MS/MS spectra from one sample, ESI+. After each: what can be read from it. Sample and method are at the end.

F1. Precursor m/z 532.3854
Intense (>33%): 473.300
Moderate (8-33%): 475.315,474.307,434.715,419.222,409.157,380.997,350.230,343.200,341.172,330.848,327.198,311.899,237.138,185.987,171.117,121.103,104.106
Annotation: Best ion formula, uncertain: C28H54NO8+. The call may need more than this one scan. Elutes at 7.0 min.

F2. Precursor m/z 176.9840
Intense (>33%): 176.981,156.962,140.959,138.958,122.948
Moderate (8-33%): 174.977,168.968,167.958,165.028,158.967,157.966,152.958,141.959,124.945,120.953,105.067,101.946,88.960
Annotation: Reads as inorganic or metal-containing ion. A better scan would help confirm this. Elutes at 4.0 min.

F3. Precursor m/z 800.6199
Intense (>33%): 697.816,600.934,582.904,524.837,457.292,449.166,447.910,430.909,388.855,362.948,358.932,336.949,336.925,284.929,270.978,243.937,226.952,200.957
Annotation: Best ion formula, uncertain: C45H87NO8P+. A better scan would help confirm this. Much of the strong signal is not assigned to this ion. Elutes at 9.7 min.

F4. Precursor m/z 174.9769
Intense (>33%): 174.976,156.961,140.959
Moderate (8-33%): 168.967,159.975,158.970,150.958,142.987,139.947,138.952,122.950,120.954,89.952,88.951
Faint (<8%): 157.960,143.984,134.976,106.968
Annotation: Reads as inorganic or metal-containing ion. A better scan would help confirm this. Elutes at 2.4 min.

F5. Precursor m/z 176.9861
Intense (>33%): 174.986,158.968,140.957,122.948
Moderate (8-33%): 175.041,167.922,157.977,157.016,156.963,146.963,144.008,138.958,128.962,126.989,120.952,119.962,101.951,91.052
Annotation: Reads as inorganic or metal-containing ion. A better scan would help confirm this. Elutes at 5.1 min.

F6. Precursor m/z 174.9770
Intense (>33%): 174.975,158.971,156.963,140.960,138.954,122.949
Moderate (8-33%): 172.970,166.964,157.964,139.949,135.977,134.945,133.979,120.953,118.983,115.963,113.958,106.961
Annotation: Reads as inorganic or metal-containing ion. Elutes at 1.2 min.

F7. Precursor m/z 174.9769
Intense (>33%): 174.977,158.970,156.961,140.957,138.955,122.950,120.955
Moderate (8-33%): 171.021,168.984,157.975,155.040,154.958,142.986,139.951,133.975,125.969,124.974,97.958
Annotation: Reads as inorganic or metal-containing ion. Elutes at 3.0 min.

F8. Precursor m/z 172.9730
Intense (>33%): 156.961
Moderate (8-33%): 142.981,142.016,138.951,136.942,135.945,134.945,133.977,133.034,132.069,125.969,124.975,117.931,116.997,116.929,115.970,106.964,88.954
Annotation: Reads as inorganic or metal-containing ion. A better scan would help confirm this. Elutes at 2.4 min.

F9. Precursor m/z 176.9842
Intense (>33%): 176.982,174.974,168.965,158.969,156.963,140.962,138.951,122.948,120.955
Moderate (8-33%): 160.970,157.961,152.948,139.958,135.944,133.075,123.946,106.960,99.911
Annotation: Reads as inorganic or metal-containing ion. Elutes at 1.7 min.

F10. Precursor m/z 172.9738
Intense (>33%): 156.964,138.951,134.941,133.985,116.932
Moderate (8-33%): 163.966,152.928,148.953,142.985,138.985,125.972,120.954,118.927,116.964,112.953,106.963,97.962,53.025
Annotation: Reads as inorganic or metal-containing ion. A better scan would help confirm this. Elutes at 1.3 min.

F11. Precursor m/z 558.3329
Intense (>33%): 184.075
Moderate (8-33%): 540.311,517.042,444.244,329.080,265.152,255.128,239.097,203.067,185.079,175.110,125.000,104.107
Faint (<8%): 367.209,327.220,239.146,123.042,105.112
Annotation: [M]+ of C27H49N3O7P; a weak lead is CCCCCCCCCCCCCCCC(=O)Nc1cc([N+](=O)[O-])ccc1OP(=O)(O)OCC[N+](C)(C)C or something close to it. A better scan would help confirm this. Elutes at 5.1 min.
Chance of each structure for C27H49N3O7P [M]+: CCCCCCCCCCCCCCCC(=O)Nc1cc([N+](=O)[O-])ccc1OP(=O)(O)OCC[N+](C)(C)C (0.63); not listed (0.37)
Fragment ions: m/z 104.107 C5H14NO+; m/z 125.000 C2H6O4P+; m/z 329.080 C14H18O7P+

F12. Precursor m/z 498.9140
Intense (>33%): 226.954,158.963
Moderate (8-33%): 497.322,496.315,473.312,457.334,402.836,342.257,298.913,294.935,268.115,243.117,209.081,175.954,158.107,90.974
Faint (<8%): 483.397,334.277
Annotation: Reads as inorganic or metal-containing ion. A better scan would help confirm this. Elutes at 9.3 min.

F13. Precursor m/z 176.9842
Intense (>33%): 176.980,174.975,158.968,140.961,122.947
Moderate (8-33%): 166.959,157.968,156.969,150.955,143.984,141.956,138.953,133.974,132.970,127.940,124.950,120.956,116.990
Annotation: Reads as inorganic or metal-containing ion. Elutes at 2.4 min.

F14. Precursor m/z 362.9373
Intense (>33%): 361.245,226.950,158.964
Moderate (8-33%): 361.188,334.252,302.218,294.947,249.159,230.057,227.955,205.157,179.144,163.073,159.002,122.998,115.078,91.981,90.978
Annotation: Reads as inorganic or metal-containing ion. A better scan would help confirm this. Elutes at 9.4 min.

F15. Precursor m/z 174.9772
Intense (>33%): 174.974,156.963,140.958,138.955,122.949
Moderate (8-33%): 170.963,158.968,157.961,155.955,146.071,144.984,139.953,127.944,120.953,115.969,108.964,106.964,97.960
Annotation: Reads as inorganic or metal-containing ion. Elutes at 1.9 min.

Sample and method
Organism: Acropora yongei
Instrument: maXis
Study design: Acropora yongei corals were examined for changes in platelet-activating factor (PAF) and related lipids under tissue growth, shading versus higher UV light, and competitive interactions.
This injection: extract: 70% methanol; material: coral tissue extract; method: C18 UPLC, positive ESI, maXis Q-TOF
Dataset: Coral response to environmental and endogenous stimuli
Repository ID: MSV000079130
